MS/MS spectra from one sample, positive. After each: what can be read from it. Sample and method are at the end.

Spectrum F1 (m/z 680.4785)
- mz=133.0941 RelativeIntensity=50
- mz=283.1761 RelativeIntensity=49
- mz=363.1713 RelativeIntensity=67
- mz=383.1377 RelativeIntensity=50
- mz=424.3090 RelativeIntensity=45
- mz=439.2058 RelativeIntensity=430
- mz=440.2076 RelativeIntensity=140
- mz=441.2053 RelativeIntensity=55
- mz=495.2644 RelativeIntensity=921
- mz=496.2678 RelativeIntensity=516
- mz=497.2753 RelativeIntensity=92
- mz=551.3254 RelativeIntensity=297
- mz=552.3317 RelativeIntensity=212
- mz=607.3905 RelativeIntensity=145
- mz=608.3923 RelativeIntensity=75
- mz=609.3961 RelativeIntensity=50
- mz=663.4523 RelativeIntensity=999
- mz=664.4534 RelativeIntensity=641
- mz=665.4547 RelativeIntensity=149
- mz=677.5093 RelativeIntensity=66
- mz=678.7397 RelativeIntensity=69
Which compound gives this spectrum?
Likely Tris(2,4-di-tert-butylphenyl)phosphate, CC(C)(C)c1ccc(OP(=O)(Oc2ccc(C(C)(C)C)cc2C(C)(C)C)Oc2ccc(C(C)(C)C)cc2C(C)(C)C)c(C(C)(C)C)c1 (C42H63O4P, [M+NH4]+). Likely class: Organic phosphoric acids and derivatives. Elutes at 11.3 min.
Candidates for C42H63O4P [M+NH4]+, with the chance of each: 0.78 Tris(2,4-di-tert-butylphenyl)phosphate, CC(C)(C)c1ccc(OP(=O)(Oc2ccc(C(C)(C)C)cc2C(C)(C)C)Oc2ccc(C(C)(C)C)cc2C(C)(C)C)c(C(C)(C)C)c1 | 0.22 other
Assigned peaks: 363.1713: C20H28O4P+ | 439.2058: C26H32O4P+ | 495.2644: C30H40O4P+ | 551.3254: C34H48O4P+ | 607.3905: C38H56O4P+ | 663.4523: C42H64O4P+

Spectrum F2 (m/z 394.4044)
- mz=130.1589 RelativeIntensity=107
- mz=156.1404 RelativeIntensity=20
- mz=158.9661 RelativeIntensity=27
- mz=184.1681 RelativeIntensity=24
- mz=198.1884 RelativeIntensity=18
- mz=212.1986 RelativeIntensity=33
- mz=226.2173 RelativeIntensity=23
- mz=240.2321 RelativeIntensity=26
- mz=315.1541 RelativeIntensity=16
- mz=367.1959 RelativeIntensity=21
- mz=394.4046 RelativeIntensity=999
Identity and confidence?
Likely formula C26H51NO ([M+H]+, ion C26H52NO+). Elutes at 11.5 min.

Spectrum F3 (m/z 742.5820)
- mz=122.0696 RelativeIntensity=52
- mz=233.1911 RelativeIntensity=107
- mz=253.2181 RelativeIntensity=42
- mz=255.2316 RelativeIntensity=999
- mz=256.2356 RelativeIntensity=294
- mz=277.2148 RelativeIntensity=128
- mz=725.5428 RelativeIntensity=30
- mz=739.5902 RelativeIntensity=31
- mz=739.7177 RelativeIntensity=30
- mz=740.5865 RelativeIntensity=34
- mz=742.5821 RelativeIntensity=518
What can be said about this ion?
Tentative composition C42H80NO9+. Elutes at 11.5 min.
Candidates for C42H76O9 [M+NH4]+, with the chance of each: 0.23 CCCCCCCCCCCCCC(=O)OCCOCCOCCOCCOCCOCCOCCOc1ccc(CCCCCCCC)cc1 (in silico) | 0.77 other
Assigned peaks: 233.1911: C16H25O+ | 255.2316: C16H31O2+ | 277.2148: C18H29O2+ | 742.5821: C42H80NO9+ (precursor)

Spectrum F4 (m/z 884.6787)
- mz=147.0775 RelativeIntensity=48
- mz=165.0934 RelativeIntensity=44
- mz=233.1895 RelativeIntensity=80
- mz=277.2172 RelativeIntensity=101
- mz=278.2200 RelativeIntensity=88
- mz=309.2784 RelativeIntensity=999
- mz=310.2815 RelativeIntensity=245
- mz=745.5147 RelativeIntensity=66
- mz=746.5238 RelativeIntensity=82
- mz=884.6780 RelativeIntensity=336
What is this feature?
Likely formula C50H90O11 ([M+NH4]+, ion C50H94NO11+). Elutes at 12.2 min.
Candidates for C50H90O11 [M+NH4]+, with the chance of each: 0.20 CCCCCCCCC=CCCCCCCCC(=O)OCCOCCOCCOCCOCCOCCOCCOCCOCCOc1ccc(CCCCCCCC)cc1 (in silico) | 0.80 other
Assigned peaks: 233.1895: C16H25O+ | 277.2172: C18H29O2+ | 309.2784: C20H37O2+ | 884.6780: C50H94NO11+ (precursor)

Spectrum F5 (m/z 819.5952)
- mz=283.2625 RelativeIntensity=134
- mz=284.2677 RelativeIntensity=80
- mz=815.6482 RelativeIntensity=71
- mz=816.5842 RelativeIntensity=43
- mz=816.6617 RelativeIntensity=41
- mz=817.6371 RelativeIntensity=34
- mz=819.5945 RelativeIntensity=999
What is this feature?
Composition C46H84NaO10+; not identified further. Another ion of the same compound would help confirm this. Elutes at 12.2 min.

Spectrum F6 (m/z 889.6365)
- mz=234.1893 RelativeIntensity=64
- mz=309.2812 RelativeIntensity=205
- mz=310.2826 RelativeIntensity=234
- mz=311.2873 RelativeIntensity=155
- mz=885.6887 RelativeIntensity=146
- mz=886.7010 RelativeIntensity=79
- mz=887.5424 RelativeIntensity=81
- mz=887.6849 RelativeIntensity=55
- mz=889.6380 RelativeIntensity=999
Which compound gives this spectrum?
Tentative composition C50H90NaO11+. Another ion of the same compound would help confirm this. Elutes at 12.2 min.

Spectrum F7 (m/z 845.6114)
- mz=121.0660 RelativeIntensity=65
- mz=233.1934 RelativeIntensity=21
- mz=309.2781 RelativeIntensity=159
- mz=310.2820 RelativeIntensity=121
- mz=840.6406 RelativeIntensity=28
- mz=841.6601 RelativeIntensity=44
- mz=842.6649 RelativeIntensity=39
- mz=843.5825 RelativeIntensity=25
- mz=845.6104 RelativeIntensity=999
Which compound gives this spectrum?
Tentative composition C48H86NaO10+. Another ion of the same compound would help confirm this. Elutes at 12.2 min.

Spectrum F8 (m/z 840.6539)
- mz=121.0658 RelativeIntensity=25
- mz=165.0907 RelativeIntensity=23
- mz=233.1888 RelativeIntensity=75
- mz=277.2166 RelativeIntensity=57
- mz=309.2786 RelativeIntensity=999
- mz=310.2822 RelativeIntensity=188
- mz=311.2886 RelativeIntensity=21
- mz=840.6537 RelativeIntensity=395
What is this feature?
Likely formula C48H86O10 ([M+NH4]+, ion C48H90NO10+). Elutes at 12.2 min.
Candidates for C48H86O10 [M+NH4]+, with the chance of each: 0.22 CCCCCCCCC=CCCCCCCCC(=O)OCCOCCOCCOCCOCCOCCOCCOCCOc1ccc(CCCCCCCC)cc1 (in silico) | 0.78 other
Assigned peaks: 233.1888: C16H25O+ | 277.2166: C18H29O2+ | 309.2786: C20H37O2+ | 840.6537: C48H90NO10+ (precursor)

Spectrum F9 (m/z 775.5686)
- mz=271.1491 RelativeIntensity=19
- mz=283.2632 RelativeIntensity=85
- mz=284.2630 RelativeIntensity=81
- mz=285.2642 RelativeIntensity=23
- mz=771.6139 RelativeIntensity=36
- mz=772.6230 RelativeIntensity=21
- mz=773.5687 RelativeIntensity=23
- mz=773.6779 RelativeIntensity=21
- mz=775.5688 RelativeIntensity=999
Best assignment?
Tentative composition C44H80NaO9+. Another ion of the same compound would help confirm this. Elutes at 12.2 min.

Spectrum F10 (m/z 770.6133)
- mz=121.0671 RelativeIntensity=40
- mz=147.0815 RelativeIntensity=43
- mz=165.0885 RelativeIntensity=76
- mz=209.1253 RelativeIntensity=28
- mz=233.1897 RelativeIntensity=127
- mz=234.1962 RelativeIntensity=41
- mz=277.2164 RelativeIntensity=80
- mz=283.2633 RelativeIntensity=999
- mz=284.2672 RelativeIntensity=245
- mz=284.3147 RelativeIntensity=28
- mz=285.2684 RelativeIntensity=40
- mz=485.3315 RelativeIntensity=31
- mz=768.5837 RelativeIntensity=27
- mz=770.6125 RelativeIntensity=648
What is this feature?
[M+NH4]+ of C44H80O9; a weak lead is CCCCCCCCCCCCCCCC(=O)OCCOCCOCCOCCOCCOCCOCCOc1ccc(CCCCCCCC)cc1 or something close to it. Elutes at 12.2 min.
Candidates for C44H80O9 [M+NH4]+, with the chance of each: 0.42 CCCCCCCCCCCCCCCC(=O)OCCOCCOCCOCCOCCOCCOCCOc1ccc(CCCCCCCC)cc1 | 0.03 CCCCCCCCCCCCCCCC(=O)OCCOCCOCCOCCOCCOCCOCCOc1ccc(C(C)(C)CC(C)(C)C)cc1 (in silico) | 0.55 other
Assigned peaks: 233.1897: C16H25O+ | 277.2164: C18H29O2+ | 283.2633: C18H35O2+ | 770.6125: C44H84NO9+ (precursor)

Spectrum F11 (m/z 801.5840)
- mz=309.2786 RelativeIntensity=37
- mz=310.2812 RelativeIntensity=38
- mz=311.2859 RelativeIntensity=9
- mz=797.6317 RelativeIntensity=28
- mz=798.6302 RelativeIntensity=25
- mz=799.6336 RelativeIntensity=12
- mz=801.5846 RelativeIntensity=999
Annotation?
Tentative composition C46H82NaO9+. Another ion of the same compound would help confirm this. Elutes at 12.3 min.

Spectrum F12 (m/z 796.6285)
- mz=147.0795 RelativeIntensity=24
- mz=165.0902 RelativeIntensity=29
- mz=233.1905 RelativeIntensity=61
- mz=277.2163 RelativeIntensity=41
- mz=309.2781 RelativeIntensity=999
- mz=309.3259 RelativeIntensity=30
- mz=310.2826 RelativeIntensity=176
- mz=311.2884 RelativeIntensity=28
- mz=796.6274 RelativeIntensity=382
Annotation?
Likely formula C46H82O9 ([M+NH4]+, ion C46H86NO9+). Elutes at 12.3 min.
Candidates for C46H82O9 [M+NH4]+, with the chance of each: 0.22 CCCCCCCCC=CCCCCCCCC(=O)OCCOCCOCCOCCOCCOCCOCCOc1ccc(CCCCCCCC)cc1 (in silico) | 0.78 other
Assigned peaks: 233.1905: C16H25O+ | 277.2163: C18H29O2+ | 309.2781: C20H37O2+ | 796.6274: C46H86NO9+ (precursor)

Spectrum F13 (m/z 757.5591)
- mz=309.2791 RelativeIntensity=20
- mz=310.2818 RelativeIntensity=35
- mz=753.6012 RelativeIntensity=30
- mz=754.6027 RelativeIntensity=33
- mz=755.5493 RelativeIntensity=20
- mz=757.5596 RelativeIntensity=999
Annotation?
Composition C44H78NaO8+; not identified further. Another ion of the same compound would help confirm this. Elutes at 12.4 min.

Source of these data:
Species: Cyanobacteria
Instrument: maXis
Data set: Cyanobacteria Plate 32 33 34
